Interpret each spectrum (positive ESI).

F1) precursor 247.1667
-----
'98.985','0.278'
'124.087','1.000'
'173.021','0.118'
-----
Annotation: Ion formula probably C12H19N6+. Confidence 0.81. Elutes at 605 s.
Peak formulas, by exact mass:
124.087 C6H10N3+

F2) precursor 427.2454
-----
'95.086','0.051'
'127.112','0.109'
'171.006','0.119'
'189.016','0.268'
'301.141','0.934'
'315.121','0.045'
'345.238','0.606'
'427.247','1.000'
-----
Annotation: Ion C24H36NaO5+, likely [M+Na]+ of C24H36O5; structure open. Class: Benzene and substituted derivatives. Confidence 0.83. Elutes at 618 s.
Ranked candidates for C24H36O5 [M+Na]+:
2-O-octanoyl 1-O-octyl benzene-1,2-dicarboxylate, CCCCCCCCOC(=O)c1ccccc1C(=O)OC(=O)CCCCCCC (11%)
CCCCC(CC)COC(=O)c1ccccc1C(=O)OCC(CC)CCC(C)=O (in silico) (6%)
something else (83%)
Peak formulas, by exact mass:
427.247 C24H36NaO5+ (precursor)
315.121 C16H20NaO5+
301.141 C16H22NaO4+
189.016 C8H6NaO4+
127.112 C8H15O+
95.086 C7H11+

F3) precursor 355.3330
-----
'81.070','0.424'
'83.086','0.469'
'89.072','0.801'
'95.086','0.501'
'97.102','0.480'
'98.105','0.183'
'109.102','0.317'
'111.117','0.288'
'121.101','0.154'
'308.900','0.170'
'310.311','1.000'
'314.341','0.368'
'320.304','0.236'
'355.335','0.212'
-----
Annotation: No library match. Tentative formulas, best first: C21H43N2O2+ (score 0.19, explains 65%). Mass differences fit CH3NO to 310.311. By mass alone: 121.101 C9H13+, 111.117 C8H15+, 109.102 C8H13+, 97.102 C7H13+, 95.086 C7H11+, 89.072 C3H9N2O+, 81.070 C6H9+. Elutes at 618 s.

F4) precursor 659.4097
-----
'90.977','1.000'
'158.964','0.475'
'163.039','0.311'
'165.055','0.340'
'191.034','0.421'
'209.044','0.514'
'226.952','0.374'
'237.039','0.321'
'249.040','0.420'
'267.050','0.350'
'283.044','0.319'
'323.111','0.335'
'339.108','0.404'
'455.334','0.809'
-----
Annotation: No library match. No confident formula. Elutes at 625 s.

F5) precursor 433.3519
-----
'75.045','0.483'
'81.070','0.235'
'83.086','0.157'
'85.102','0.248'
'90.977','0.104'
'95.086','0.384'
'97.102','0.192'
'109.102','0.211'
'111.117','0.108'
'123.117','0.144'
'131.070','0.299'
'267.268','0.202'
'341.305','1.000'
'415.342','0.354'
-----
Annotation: [M+H]+ of C24H48O6; a weak lead is 3-(2,3-Dihydroxypropoxy)-2-hydroxypropyl stearate, CCCCCCCCCCCCCCCCCC(=O)OCC(O)COCC(O)CO or something close to it. Class: Glycerolipids. Confidence 0.53. Elutes at 626 s.
Ranked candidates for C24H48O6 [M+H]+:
3-(2,3-Dihydroxypropoxy)-2-hydroxypropyl stearate, CCCCCCCCCCCCCCCCCC(=O)OCC(O)COCC(O)CO (53%)
CCCCCCCCCCCCCCCCCC(=O)OC(CO)COCC(O)CO (7%)
CC(C)CCCCCCCCCCCCCCC(=O)OCC(O)COCC(O)CO (5%)
something else (35%)
Peak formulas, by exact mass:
415.342 C24H47O5+ (H2O lost)
341.305 C21H41O3+ (C3H8O3 lost)
267.268 C18H35O+
131.070 C6H11O3+
123.117 C9H15+
111.117 C8H15+
109.102 C8H13+
97.102 C7H13+
95.086 C7H11+
85.102 C6H13+
83.086 C6H11+
81.070 C6H9+
75.045 C3H7O2+

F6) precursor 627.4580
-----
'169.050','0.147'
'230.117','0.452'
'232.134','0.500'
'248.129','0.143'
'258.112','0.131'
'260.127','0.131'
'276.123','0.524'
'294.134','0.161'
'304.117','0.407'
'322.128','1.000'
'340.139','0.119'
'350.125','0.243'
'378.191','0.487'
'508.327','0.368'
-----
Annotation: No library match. No confident formula. By mass alone: 169.050 C8H9O4+. Elutes at 629 s.

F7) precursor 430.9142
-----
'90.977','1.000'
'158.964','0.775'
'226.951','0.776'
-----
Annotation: Probably not a sample metabolite as such: salt cluster ion, C6H6O12Na7+. Confidence 0.84. Elutes at 630 s.

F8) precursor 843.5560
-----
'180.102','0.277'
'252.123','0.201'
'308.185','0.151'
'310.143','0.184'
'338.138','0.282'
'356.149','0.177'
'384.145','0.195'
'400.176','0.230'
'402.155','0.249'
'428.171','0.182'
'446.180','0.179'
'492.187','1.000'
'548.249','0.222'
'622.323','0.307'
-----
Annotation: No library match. No confident formula. Elutes at 632 s.

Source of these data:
Sample origin: Mus musculus
Acquired on: Q Exactive
Preparation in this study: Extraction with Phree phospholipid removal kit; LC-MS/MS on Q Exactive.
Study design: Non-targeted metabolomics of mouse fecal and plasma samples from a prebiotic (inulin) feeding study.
This injection: extract: Phree phospholipid removal kit; material: plasma; treatment: inulin prebiotic
Study: Plasma and Fecal Samples
Repository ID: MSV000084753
